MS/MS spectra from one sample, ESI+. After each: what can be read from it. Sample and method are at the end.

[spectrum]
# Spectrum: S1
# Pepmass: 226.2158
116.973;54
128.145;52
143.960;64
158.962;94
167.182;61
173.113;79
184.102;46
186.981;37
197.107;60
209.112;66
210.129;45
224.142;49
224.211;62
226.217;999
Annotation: Ion formula probably C14H28NO+. This scan alone may not settle the call. Observed at 14.1 min.

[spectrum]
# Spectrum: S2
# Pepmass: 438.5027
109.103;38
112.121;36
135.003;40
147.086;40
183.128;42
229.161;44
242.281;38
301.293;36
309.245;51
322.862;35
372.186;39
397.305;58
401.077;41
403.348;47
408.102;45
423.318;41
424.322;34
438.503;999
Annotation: Ion formula probably C30H64N+. This scan alone may not settle the call. Observed at 14.3 min.

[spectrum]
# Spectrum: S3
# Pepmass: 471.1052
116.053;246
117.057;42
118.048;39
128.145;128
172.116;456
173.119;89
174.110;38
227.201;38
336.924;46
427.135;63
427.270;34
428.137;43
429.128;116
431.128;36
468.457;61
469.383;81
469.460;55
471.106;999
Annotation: Small ions: 118.048 C4H8NO3+. Observed at 13.4 min.

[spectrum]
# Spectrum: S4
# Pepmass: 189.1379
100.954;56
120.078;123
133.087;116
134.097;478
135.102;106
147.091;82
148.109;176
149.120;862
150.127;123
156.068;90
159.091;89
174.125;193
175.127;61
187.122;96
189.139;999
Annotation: Composition C12H17N2+; not identified further. This scan alone may not settle the call. Confidence 0.91. Observed at 14.2 min.
Fragment ions: 189.139: precursor | 159.091: C10H11N2+ (C2H6 lost) | 150.127: C10H16N+ (C2HN lost) | 147.091: C9H11N2+ (C3H6 lost) | 134.097: C9H12N+ (C3H5N lost)

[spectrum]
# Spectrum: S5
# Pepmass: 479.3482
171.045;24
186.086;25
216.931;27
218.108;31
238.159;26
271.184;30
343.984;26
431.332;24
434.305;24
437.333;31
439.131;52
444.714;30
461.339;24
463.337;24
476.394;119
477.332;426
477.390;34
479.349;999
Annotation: Formula candidates: C27H47N2O5+ (score 0.39, explains 45%). Observed at 13.3 min.

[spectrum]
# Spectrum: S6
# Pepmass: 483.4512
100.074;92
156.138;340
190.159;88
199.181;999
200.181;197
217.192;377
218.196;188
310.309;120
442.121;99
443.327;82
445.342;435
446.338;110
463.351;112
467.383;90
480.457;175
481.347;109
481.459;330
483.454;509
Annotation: C29H59N2O3+; most likely C29H58N2O3 as [M+H]+. No structure assigned. This scan alone may not settle the call. Confidence 0.91. Observed at 14.4 min.
Fragment ions: 483.454: precursor | 310.309: C20H40NO+ | 217.192: C11H25N2O2+ | 199.181: C11H23N2O+ | 190.159: C13H20N+ | 156.138: C9H18NO+ | 100.074: C5H10NO+

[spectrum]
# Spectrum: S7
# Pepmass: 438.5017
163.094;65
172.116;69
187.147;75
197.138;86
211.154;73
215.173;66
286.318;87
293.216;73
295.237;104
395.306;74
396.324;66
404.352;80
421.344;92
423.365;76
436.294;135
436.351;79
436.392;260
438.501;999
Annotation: Ion formula probably C30H64N+. This scan alone may not settle the call. Observed at 14.3 min.

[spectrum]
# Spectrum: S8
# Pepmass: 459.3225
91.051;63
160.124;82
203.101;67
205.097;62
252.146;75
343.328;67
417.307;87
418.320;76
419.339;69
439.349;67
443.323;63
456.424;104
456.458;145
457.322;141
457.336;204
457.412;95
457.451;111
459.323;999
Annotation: Precursor loses C2H2O to 417.307. Observed at 13.5 min.

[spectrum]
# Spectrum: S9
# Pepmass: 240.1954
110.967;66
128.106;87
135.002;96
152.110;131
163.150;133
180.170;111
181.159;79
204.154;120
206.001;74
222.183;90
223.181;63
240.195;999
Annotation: Ion formula probably C14H26NO2+. This scan alone may not settle the call. Observed at 13.0 min.

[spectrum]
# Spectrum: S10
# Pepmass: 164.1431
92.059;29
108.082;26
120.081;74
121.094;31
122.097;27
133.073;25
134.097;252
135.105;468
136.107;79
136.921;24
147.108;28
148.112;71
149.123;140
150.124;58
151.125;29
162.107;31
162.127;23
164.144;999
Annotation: C11H18N+; most likely C11H17N as [M+H]+. No structure assigned. This scan alone may not settle the call. Confidence 0.74. Observed at 13.3 min.
Fragment ions: 164.144: precursor | 148.112: C10H14N+ (CH4 lost) | 134.097: C9H12N+ (C2H6 lost) | 122.097: C8H12N+ (C3H6 lost) | 120.081: C8H10N+ (C3H8 lost) | 108.082: C7H10N+ (C4H8 lost)

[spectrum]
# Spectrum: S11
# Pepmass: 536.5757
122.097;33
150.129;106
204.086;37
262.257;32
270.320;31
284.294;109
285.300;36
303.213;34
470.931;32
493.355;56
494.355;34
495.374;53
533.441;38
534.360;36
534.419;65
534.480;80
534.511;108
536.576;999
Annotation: Ion formula probably C36H74NO+. This scan alone may not settle the call. Observed at 14.4 min.

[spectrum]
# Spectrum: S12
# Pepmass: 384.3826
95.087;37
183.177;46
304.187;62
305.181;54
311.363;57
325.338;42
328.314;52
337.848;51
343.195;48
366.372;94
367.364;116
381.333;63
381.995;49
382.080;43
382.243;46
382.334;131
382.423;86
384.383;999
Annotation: Ion formula probably C24H50NO2+. This scan alone may not settle the call. Observed at 13.6 min.

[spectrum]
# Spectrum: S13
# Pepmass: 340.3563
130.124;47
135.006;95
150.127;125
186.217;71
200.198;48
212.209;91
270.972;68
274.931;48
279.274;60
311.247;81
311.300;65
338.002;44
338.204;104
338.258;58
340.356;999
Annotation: Ion formula probably C22H46NO+. This scan alone may not settle the call. Observed at 13.9 min.

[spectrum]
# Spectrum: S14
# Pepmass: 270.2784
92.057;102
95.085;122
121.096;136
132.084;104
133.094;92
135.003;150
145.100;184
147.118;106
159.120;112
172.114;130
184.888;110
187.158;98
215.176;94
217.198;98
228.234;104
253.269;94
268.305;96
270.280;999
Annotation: Ion formula probably C17H36NO+. This scan alone may not settle the call. Observed at 13.1 min.

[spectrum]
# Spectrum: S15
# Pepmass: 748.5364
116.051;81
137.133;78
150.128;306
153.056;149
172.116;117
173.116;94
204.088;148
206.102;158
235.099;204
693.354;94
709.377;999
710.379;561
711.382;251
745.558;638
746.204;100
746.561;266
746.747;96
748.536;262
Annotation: Small ions: 150.128 C10H16N+, 137.133 C10H17+. Observed at 14.1 min.

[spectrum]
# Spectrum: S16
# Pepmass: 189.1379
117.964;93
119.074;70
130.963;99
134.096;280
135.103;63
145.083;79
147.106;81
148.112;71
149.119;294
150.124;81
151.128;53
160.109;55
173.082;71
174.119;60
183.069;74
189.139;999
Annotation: Composition C12H17N2+; not identified further. This scan alone may not settle the call. Confidence 0.97. Observed at 13.5 min.
Fragment ions: 189.139: precursor | 148.112: C10H14N+ (C2H3N lost) | 134.096: C9H12N+ (C3H5N lost)

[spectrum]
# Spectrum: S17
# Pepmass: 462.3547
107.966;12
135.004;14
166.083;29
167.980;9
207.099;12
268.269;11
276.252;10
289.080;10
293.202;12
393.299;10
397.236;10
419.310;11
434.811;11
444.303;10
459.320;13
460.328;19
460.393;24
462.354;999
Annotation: Unknown. Observed at 13.3 min.

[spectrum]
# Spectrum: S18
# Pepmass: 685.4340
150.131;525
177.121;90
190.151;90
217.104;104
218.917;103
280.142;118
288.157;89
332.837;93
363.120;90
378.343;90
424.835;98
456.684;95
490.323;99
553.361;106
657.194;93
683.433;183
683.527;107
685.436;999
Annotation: Ion formula probably C42H63NaO4P+. This ion alone may not settle the call. Observed at 13.4 min.

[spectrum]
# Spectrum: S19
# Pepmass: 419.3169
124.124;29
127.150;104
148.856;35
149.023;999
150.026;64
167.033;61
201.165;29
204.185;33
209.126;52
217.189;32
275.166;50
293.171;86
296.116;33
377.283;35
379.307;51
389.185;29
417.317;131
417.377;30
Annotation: Ion formula probably C26H43O4+. Class: Benzene and substituted derivatives. Confidence 0.65. Observed at 13.6 min.
Fragment ions: 293.171: C17H25O4+ | 275.166: C17H23O3+ | 167.033: C8H7O4+ | 149.023: C8H5O3+

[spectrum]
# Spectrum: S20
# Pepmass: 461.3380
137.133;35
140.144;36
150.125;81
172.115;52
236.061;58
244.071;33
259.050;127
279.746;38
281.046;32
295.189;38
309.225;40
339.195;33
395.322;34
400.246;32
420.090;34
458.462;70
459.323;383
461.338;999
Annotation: Small ions: 140.144 C9H18N+, 137.133 C10H17+. Observed at 13.0 min.

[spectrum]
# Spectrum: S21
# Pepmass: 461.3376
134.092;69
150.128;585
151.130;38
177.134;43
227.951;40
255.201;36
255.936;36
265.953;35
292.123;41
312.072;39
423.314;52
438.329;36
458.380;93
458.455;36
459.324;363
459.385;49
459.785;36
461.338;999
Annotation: Small ions: 150.128 C10H16N+. Observed at 13.3 min.

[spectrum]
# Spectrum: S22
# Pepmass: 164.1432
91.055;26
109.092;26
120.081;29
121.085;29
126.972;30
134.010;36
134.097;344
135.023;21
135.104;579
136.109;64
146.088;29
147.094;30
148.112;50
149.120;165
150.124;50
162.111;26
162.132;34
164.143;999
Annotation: C11H18N+; most likely C11H17N as [M+H]+. No structure assigned. This scan alone may not settle the call. Confidence 0.91. Observed at 13.9 min.
Fragment ions: 164.143: precursor | 148.112: C10H14N+ (CH4 lost) | 134.097: C9H12N+ (C2H6 lost) | 120.081: C8H10N+ (C3H8 lost) | 91.055: C7H7+ (C4H11N lost)

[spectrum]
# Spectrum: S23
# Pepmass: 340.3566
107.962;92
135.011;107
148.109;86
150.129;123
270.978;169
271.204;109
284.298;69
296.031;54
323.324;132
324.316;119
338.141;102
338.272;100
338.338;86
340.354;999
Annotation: Ion formula probably C22H46NO+. This scan alone may not settle the call. Observed at 13.5 min.

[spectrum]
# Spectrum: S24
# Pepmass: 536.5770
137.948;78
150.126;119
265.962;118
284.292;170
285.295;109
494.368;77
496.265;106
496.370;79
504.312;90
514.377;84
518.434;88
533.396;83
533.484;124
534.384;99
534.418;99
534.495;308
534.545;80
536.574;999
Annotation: Ion formula probably C36H74NO+. This scan alone may not settle the call. Observed at 14.3 min.

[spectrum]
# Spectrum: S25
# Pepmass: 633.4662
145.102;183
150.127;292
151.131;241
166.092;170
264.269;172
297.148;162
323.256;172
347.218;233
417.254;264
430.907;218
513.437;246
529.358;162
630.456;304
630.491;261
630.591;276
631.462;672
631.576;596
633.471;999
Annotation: Unassigned. Observed at 14.0 min.

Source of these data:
Source given for the study: mixed oral bacterial isolates
Acquired on: maXis
Preparation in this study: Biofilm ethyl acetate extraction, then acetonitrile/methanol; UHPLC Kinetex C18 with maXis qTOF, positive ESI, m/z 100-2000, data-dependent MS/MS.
Material: biofilm extract
Project: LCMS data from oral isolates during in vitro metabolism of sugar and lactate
